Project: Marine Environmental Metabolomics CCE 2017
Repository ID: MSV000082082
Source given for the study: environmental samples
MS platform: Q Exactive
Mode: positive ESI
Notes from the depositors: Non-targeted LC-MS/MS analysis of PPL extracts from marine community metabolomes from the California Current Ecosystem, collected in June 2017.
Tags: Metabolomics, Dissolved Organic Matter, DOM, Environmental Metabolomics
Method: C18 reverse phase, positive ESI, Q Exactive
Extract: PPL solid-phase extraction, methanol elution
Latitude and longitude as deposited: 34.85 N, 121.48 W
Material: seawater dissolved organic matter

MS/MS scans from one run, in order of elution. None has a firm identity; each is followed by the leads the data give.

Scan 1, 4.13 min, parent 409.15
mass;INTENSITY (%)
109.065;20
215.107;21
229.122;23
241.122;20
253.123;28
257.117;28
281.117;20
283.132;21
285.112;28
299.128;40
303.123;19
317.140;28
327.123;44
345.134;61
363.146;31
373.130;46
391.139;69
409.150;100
Low-mass fragments fit 109.065 C7H9O+.

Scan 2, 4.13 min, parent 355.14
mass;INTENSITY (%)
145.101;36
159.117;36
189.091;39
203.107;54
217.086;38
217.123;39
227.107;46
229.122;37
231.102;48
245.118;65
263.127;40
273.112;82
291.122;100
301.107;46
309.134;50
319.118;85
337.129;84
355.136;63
Low-mass fragments fit 159.117 C12H15+.

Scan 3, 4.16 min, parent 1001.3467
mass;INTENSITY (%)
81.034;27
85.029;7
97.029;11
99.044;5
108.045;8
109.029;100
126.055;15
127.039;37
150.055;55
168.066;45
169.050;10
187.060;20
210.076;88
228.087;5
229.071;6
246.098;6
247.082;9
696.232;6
Low-mass fragments fit 169.050 C8H9O4+, 168.066 C8H10NO3+, 127.039 C6H7O3+, 126.055 C6H8NO2+, 109.029 C6H5O2+, 108.045 C6H6NO+, 99.044 C5H7O2+, 97.029 C5H5O2+, 85.029 C4H5O2+, 81.034 C5H5O+.
